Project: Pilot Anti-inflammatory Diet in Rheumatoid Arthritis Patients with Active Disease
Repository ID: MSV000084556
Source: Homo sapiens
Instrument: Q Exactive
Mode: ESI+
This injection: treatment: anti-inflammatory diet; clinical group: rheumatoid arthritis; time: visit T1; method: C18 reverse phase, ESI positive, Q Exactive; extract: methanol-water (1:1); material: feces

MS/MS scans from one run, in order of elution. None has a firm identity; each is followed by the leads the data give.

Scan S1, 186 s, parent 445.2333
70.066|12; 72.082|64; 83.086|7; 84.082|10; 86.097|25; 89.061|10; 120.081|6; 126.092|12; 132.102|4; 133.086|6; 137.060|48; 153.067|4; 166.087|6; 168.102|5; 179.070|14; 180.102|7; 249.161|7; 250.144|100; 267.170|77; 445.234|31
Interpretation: Tentatively JBIR-94, COc1cc(CCC(=O)NCCCCNC(=O)CCc2ccc(O)c(OC)c2)ccc1O (C24H32N2O6, [M+H]+). Likely class: Phenols.
Chance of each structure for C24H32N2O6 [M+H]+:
JBIR-94, COc1cc(CCC(=O)NCCCCNC(=O)CCc2ccc(O)c(OC)c2)ccc1O: 0.66
something else: 0.34
Peak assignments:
445.234 precursor
267.170 C14H23N2O3+ (C10H10O3 lost)
250.144 C14H20NO3+ (C10H13NO3 lost)
249.161 C14H21N2O2+ (C10H12O4 lost)
180.102 C10H14NO2+
179.070 C10H11O3+
168.102 C9H14NO2+
166.087 C9H12NO2+
153.067 C7H9N2O2+
137.060 C8H9O2+
132.102 C6H14NO2+
126.092 C7H12NO+
120.081 C8H10N+
86.097 C5H12N+
84.082 C5H10N+
83.086 C6H11+
72.082 C4H10N+
70.066 C4H8N+

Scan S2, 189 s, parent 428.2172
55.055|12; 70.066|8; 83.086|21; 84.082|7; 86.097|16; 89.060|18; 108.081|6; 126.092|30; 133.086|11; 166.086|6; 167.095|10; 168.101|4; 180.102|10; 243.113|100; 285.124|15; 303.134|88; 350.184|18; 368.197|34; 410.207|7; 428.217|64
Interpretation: Losses from the precursor: C2H4O2 to 368.197. Low-mass fragments fit 133.086 C6H13O3+, 126.092 C7H12NO+, 108.081 C7H10N+, 89.060 C4H9O2+, 86.097 C5H12N+, 84.082 C5H10N+, 83.086 C6H11+, 70.066 C4H8N+, 55.055 C4H7+. Often a marker: 89.060 (polyethylene glycol unit), 86.097 (leucine or isoleucine immonium); isomers are possible. Ranked ion formulas (unconfirmed): C23H30N3O5+ (98% of fragment height).

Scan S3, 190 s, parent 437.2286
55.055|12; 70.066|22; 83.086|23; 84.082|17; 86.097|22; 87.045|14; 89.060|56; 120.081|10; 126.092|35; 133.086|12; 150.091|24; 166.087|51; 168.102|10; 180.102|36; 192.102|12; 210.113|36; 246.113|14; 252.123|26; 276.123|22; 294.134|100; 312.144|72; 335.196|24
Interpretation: Low-mass fragments fit 133.086 C6H13O3+, 126.092 C7H12NO+, 120.081 C8H10N+, 89.060 C4H9O2+, 87.045 C4H7O2+, 86.097 C5H12N+, 84.082 C5H10N+, 83.086 C6H11+, 70.066 C4H8N+, 55.055 C4H7+. Often a marker: 89.060 (polyethylene glycol unit), 86.097 (leucine or isoleucine immonium), 84.082 (lysine or pipecolate immonium); isomers are possible.

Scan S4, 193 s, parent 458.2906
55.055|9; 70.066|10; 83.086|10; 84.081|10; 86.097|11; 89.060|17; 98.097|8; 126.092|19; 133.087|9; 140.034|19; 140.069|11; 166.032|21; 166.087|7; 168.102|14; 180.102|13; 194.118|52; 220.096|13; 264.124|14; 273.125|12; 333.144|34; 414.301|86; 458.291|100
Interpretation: Ion formula probably C27H40NO5+.
Peak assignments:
458.291 precursor
414.301 C26H40NO3+ (CO2 lost)
264.124 C14H18NO4+ (C13H22O lost)
194.118 C11H16NO2+
180.102 C10H14NO2+
168.102 C9H14NO2+
166.087 C9H12NO2+
140.034 C6H6NO3+
126.092 C7H12NO+
98.097 C6H12N+
86.097 C5H12N+
84.081 C5H10N+
83.086 C6H11+
70.066 C4H8N+
55.055 C4H7+

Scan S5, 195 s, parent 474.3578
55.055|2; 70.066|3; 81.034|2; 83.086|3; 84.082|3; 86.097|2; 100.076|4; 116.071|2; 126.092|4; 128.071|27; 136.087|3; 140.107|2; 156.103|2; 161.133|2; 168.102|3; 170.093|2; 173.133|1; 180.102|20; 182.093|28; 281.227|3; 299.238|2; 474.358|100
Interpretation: Low-mass fragments fit 173.133 C13H17+, 170.093 C7H12N3O2+, 161.133 C12H17+, 156.103 C8H14NO2+, 140.107 C8H14NO+, 136.087 C7H10N3+, 128.071 C6H10NO2+, 126.092 C7H12NO+, 116.071 C5H10NO2+, 100.076 C5H10NO+, 86.097 C5H12N+, 84.082 C5H10N+, 83.086 C6H11+, 81.034 C5H5O+, 70.066 C4H8N+.

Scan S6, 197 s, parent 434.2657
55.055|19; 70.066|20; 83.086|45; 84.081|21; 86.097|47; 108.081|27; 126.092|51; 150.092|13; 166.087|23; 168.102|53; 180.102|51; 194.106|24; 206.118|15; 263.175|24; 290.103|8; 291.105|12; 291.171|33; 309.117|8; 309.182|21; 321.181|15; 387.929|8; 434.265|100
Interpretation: Ion formula C23H36N3O5+; adduct and structure open. A better scan would help confirm this.
Peak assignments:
434.265 precursor
321.181 C17H25N2O4+ (C6H11NO lost)
309.182 C16H25N2O4+ (C7H11NO lost)
291.171 C16H23N2O3+ (C7H13NO2 lost)
290.103 C15H16NO5+ (C8H20N2 lost)
263.175 C15H23N2O2+ (C8H13NO3 lost)
206.118 C12H16NO2+
194.106 C10H14N2O2+•
180.102 C10H14NO2+
168.102 C9H14NO2+
166.087 C9H12NO2+
150.092 C9H12NO+
126.092 C7H12NO+
108.081 C7H10N+
86.097 C5H12N+
84.081 C5H10N+
83.086 C6H11+
70.066 C4H8N+
55.055 C4H7+

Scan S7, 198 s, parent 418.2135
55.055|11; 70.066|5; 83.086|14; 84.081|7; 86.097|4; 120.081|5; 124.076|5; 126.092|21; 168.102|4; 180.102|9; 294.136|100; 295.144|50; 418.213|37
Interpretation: Low-mass fragments fit 126.092 C7H12NO+, 120.081 C8H10N+, 84.081 C5H10N+, 83.086 C6H11+, 55.055 C4H7+. Ranked ion formulas (unconfirmed): C25H28N3O3+ (97% of fragment height).

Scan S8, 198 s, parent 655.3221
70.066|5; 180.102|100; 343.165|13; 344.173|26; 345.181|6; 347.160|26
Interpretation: Low-mass fragments fit 70.066 C4H8N+. Ranked ion formulas (unconfirmed): C35H47N2O10+ (91% of fragment height).

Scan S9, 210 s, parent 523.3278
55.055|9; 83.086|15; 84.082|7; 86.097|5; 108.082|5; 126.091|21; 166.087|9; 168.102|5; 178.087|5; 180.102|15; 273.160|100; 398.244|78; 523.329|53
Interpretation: Low-mass fragments fit 108.082 C7H10N+, 86.097 C5H12N+, 83.086 C6H11+. Ranked ion formulas (unconfirmed): C30H43N4O4+ (75% of fragment height).

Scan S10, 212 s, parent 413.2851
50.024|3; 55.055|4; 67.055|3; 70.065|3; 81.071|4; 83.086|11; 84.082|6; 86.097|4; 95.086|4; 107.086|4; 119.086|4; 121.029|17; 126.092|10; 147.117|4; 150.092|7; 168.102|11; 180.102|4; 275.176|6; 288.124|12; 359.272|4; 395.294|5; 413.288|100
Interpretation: Low-mass fragments fit 150.092 C9H12NO+, 147.117 C11H15+, 126.092 C7H12NO+, 119.086 C9H11+, 107.086 C8H11+, 95.086 C7H11+, 86.097 C5H12N+, 84.082 C5H10N+, 83.086 C6H11+, 81.071 C6H9+, 70.065 C4H8N+, 67.055 C5H7+, 55.055 C4H7+. Often a marker: 86.097 (leucine or isoleucine immonium), 84.082 (lysine or pipecolate immonium), 70.065 (proline immonium); isomers are possible.

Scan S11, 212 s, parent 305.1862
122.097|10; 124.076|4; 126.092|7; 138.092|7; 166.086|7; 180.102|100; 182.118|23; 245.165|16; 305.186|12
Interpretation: Ion formula C17H25N2O3+; adduct and structure open. A better scan would help confirm this.
Peak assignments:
305.186 precursor
245.165 C15H21N2O+ (C2H4O2 lost)
182.118 C10H16NO2+ (C7H9NO lost)
180.102 C10H14NO2+ (C7H11NO lost)
166.086 C9H12NO2+ (C8H13NO lost)
138.092 C8H12NO+ (C9H13NO2 lost)
126.092 C7H12NO+ (C10H13NO2 lost)
124.076 C7H10NO+ (C10H15NO2 lost)
122.097 C8H12N+ (C9H13NO3 lost)

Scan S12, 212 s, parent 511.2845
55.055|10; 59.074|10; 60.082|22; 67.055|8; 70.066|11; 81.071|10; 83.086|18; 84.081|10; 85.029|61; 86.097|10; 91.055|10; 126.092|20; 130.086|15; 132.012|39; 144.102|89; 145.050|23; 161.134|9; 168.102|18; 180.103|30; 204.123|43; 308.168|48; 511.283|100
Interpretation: Low-mass fragments fit 161.134 C12H17+, 145.050 C6H9O4+, 144.102 C7H14NO2+, 126.092 C7H12NO+, 91.055 C7H7+, 86.097 C5H12N+, 85.029 C4H5O2+, 84.081 C5H10N+, 83.086 C6H11+, 81.071 C6H9+, 70.066 C4H8N+, 67.055 C5H7+, 60.082 C3H10N+. Often a marker: 85.029 (the acylcarnitine marker); isomers are possible. Ranked ion formulas (unconfirmed): C26H43N2O6S+ (93% of fragment height).

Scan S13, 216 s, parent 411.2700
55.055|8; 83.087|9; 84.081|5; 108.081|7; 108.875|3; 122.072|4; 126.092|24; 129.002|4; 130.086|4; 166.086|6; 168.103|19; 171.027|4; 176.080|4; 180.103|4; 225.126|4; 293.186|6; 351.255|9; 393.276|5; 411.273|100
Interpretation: Low-mass fragments fit 126.092 C7H12NO+, 122.072 C6H8N3+, 108.081 C7H10N+, 84.081 C5H10N+. Often a marker: 84.081 (lysine or pipecolate immonium); isomers are possible.

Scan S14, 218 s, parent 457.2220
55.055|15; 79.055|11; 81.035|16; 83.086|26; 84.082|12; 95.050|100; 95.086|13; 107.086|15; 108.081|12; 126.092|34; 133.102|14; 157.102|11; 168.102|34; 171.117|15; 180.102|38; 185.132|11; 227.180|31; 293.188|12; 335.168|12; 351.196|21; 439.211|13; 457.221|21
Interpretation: Low-mass fragments fit 171.117 C13H15+, 157.102 C12H13+, 133.102 C10H13+, 126.092 C7H12NO+, 108.081 C7H10N+, 107.086 C8H11+, 95.086 C7H11+, 95.050 C6H7O+, 84.082 C5H10N+, 83.086 C6H11+, 79.055 C6H7+.

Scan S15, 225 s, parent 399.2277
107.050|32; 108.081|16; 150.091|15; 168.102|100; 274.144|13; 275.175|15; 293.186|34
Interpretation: C23H31N2O4+; most likely C23H30N2O4 as [M+H]+. No structure assigned.
Peak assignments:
293.186 C16H25N2O3+ (C7H6O lost)
275.175 C16H23N2O2+ (C7H8O2 lost)
274.144 C16H20NO3+ (C7H11NO lost)
168.102 C9H14NO2+
150.091 C9H12NO+
108.081 C7H10N+
107.050 C7H7O+

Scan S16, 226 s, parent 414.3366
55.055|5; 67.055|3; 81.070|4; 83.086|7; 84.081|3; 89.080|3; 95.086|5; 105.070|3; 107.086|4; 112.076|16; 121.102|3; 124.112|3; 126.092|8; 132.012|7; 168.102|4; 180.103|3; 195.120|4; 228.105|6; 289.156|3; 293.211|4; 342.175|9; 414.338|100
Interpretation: Ion formula probably C27H44NO2+.
Chance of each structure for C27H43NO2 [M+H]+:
CC(C)CCCC(C)C1CCC2C3CC(=O)C4=CC(=NO)CCC4(C)C3CCC12C: 0.20
CC(C)CCC1OC2CC3C4CCC5=CC(=O)C(N)CC5(C)C4CCC3(C)C2C1C: 0.16
CC(C)CCCC(C)C1CCC2C3CC(=O)C4=CNC(=O)CCC4(C)C3CCC12C: 0.08
CC(C)CCC1OC2CC3C4CCC5=CC(=O)CC(N)C5(C)C4CCC3(C)C2C1C: 0.06
something else: 0.50
Peak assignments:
414.338 precursor
180.103 C10H14NO2+
168.102 C9H14NO2+
126.092 C7H12NO+
124.112 C8H14N+
121.102 C9H13+
112.076 C6H10NO+
107.086 C8H11+
105.070 C8H9+
95.086 C7H11+
84.081 C5H10N+
83.086 C6H11+
81.070 C6H9+
67.055 C5H7+
55.055 C4H7+

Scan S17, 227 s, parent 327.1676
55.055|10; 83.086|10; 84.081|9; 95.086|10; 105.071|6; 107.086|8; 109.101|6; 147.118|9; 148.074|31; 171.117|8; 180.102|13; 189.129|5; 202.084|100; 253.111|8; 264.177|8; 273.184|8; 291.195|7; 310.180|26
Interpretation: Low-mass fragments fit 171.117 C13H15+, 147.118 C11H15+, 109.101 C8H13+, 107.086 C8H11+, 105.071 C8H9+, 95.086 C7H11+, 84.081 C5H10N+, 83.086 C6H11+, 55.055 C4H7+.

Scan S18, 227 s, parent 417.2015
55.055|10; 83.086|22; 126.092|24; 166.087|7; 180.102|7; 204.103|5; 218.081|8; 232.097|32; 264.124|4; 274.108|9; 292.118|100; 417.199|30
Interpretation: Ranked ion formulas (unconfirmed): C22H29N2O6+ (84% of fragment height). Top candidate: [M+H]+ of C22H28N2O6. If C22H29N2O6+: fragment formulas: 292.118 C15H18NO5+, 274.108 C15H16NO4+, 264.124 C14H18NO4+, 232.097 C13H14NO3+, 204.103 C12H14NO2+, 180.102 C10H14NO2+, 166.087 C9H12NO2+, 126.092 C7H12NO+, 83.086 C6H11+, 55.055 C4H7+.

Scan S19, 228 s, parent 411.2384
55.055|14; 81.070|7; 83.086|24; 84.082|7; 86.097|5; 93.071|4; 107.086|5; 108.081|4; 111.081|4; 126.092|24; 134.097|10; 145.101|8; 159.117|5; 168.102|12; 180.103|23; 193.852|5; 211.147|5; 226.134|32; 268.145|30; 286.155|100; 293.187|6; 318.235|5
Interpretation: Low-mass fragments fit 159.117 C12H15+, 134.097 C9H12N+, 126.092 C7H12NO+, 84.082 C5H10N+, 83.086 C6H11+, 81.070 C6H9+, 55.055 C4H7+.

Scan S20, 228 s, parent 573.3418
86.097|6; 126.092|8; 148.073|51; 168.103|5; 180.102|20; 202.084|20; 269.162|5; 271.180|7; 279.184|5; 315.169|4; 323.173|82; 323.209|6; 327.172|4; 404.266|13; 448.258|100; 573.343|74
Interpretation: Low-mass fragments fit 168.103 C9H14NO2+, 126.092 C7H12NO+, 86.097 C5H12N+.

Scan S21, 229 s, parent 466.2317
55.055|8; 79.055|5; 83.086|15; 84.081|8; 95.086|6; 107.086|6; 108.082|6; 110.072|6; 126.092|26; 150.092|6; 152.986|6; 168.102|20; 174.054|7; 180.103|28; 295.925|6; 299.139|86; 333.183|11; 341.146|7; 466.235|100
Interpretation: Low-mass fragments fit 150.092 C9H12NO+, 126.092 C7H12NO+, 110.072 C5H8N3+, 108.082 C7H10N+, 107.086 C8H11+, 95.086 C7H11+, 84.081 C5H10N+, 83.086 C6H11+, 79.055 C6H7+.

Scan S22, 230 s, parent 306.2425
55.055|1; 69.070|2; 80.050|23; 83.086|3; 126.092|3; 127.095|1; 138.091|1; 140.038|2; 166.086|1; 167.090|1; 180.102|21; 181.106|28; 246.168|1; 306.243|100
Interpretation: Ion formula C19H32NO2+; adduct and structure open.
Chance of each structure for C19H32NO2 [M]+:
14-pyridin-1-ium-1-yltetradecanoic acid, O=C(O)CCCCCCCCCCCCC[n+]1ccccc1: 0.27
something else: 0.73
Peak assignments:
306.243 precursor
180.102 C10H14NO2+ (C9H18 lost)
166.086 C9H12NO2+ (C10H20 lost)
138.091 C8H12NO+ (C11H20O lost)
126.092 C7H12NO+ (C12H20O lost)
83.086 C6H11+
80.050 C5H6N+
69.070 C5H9+
55.055 C4H7+
